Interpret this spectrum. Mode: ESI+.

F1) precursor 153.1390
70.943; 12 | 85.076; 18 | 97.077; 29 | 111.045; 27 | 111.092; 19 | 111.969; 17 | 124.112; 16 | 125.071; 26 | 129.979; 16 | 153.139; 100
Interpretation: Best ion formula, uncertain: C9H17N2+. Retention time: 1.4 min.

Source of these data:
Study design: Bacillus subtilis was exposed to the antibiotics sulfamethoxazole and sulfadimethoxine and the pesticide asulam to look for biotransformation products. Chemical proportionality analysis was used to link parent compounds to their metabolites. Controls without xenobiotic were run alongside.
Run type: blank
Study: ChemProp2-Xenobiotic Metabolism
